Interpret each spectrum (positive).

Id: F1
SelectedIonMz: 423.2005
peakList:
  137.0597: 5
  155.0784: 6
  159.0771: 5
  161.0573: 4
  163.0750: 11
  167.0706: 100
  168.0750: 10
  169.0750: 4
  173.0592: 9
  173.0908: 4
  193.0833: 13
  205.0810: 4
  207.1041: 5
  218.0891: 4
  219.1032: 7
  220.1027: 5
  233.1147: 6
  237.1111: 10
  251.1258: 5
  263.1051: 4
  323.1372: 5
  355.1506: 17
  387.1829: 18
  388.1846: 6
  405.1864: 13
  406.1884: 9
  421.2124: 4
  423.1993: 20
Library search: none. No formula scored well. Observed at 3.1 min.

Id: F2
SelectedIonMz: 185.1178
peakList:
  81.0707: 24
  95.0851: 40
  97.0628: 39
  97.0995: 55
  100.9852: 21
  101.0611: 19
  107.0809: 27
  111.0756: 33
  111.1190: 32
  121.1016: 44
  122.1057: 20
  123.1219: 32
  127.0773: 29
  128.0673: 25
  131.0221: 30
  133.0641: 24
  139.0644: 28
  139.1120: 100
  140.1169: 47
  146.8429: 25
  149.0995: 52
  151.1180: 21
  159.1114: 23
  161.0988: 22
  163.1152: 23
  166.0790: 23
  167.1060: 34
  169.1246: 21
The ion is C10H17O3+. Some main peaks are unassigned, so the spectrum may be mixed. Observed at 3.6 min.

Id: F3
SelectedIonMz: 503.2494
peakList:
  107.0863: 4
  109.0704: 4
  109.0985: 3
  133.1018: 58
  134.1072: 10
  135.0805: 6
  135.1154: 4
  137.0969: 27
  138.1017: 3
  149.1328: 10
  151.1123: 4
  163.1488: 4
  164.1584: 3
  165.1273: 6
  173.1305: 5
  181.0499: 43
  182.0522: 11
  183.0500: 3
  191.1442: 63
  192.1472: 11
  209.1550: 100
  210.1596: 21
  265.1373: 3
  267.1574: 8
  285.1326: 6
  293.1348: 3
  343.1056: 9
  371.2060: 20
C24H39O11+; most likely C24H38O11 as [M+H]+. No structure assigned. Class: Fatty Acyls. Observed at 2.9 min.
Ranked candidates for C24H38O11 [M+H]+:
CC1=C(C=CC(C)OC2OC(COC3OCC(O)C(O)C3O)C(O)C(O)C2O)C(C)(C)CC(=O)C1: 25%
CC1=CC(=O)CC(C)(C)C1C=CC(C)OC1OC(COC2OC(CO)C(O)C2O)C(O)C(O)C1O: 7%
CC1=C(C=CC(C)OC2OC(CO)C(O)C(O)C2OC2OCC(O)(CO)C2O)C(C)(C)CC(=O)C1: 5%
3-Oxo-alpha-ionol 9-[apiosyl-(1->6)-glucoside], CC1=CC(=O)CC(C)(C)C1C=CC(C)OC1OC(COC2OCC(O)(CO)C2O)C(O)C(O)C1O: 3%
none of these: 60%
Fragment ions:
m/z 133.1018 C10H13+
m/z 135.0805 C9H11O+
m/z 137.0969 C9H13O+
m/z 149.1328 C11H17+
m/z 163.1488 C12H19+
m/z 165.1273 C11H17O+
m/z 181.0499 C9H9O4+
m/z 191.1442 C13H19O+
m/z 267.1574 C15H23O4+
m/z 285.1326 C14H21O6+
m/z 371.2060 C19H31O7+ loss of C5H8O4

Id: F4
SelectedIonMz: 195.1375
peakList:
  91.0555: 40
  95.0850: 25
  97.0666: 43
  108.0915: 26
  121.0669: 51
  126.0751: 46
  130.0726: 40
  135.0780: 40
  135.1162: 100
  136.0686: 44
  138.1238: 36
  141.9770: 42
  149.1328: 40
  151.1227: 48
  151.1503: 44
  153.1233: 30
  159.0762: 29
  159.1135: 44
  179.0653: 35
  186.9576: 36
C12H19O2+; most likely C12H18O2 as [M+H]+. No structure assigned. Observed at 4.6 min.

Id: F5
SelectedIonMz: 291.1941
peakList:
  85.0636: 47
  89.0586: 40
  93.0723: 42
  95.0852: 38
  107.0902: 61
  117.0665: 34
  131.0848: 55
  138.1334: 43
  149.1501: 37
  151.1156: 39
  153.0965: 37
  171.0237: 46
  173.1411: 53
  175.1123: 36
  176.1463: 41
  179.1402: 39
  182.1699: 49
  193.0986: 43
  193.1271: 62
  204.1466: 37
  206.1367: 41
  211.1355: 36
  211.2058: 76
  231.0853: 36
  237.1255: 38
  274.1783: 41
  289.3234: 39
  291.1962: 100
Ion formula probably C18H27O3+. A better scan would help confirm this. Some main peaks are unassigned, so the spectrum may be mixed. Observed at 5.4 min.

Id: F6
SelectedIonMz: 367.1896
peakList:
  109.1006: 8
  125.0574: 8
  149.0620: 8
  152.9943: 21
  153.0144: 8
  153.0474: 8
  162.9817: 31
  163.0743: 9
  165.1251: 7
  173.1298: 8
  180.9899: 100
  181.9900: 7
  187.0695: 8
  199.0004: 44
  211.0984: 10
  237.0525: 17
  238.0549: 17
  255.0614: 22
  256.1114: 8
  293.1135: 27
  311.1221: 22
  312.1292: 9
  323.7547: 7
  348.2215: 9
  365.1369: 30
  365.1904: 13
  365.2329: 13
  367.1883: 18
C16H32O7P+; most likely C16H31O7P as [M+H]+. No structure assigned. Observed at 5.2 min.
Ranked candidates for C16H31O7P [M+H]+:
diethyl 2-dibutoxyphosphorylbutanedioate, CCCCOP(=O)(OCCCC)C(CC(=O)OCC)C(=O)OCC: 13%
CCCCOC(=O)CC(C(=O)O)P(=O)(OCCCC)OCCCC (in silico): 11%
CCCCOC(=O)C(CC(=O)OCC)P(=O)(OCC)OCCCC (in silico): 4%
none of these: 72%
Fragment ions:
m/z 109.1006 C8H13+
m/z 152.9943 C3H6O5P+
m/z 180.9899 C4H6O6P+ loss of C12H26O
m/z 199.0004 C4H8O7P+ loss of C12H24
m/z 237.0525 C8H14O6P+ loss of C8H18O
m/z 255.0614 C8H16O7P+ loss of C8H16
m/z 293.1135 C12H22O6P+ loss of C4H10O
m/z 367.1883 precursor

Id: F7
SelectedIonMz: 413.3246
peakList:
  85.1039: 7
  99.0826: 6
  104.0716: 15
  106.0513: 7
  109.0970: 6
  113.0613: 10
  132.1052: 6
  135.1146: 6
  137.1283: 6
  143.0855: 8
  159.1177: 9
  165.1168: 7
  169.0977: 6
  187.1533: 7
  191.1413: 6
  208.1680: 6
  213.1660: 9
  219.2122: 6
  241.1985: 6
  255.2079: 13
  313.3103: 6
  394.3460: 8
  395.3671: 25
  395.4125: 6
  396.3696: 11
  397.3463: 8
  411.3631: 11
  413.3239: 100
Ion formula probably C22H46NaO5+. This ion alone may not settle the call. Observed at 7.5 min.

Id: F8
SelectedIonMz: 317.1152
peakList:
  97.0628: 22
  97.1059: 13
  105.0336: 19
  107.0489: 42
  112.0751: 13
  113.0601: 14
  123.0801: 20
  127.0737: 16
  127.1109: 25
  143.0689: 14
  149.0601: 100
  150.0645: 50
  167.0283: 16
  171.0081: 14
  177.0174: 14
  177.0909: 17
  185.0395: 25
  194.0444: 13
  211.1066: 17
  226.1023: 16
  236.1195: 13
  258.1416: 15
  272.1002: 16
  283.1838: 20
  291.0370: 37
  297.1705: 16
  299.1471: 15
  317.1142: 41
Ion formula probably C15H22ClO5+. This spectrum alone may not be enough to confirm it. Some main peaks are unassigned, so the spectrum may be mixed. Observed at 3.7 min.

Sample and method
Organism: Homo sapiens
Instrument: maXis
Preparation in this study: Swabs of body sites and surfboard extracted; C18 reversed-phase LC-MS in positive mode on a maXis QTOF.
Material: skin swab: Nose
Method: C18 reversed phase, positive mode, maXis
Title: Surferbiome Ireland
Accession: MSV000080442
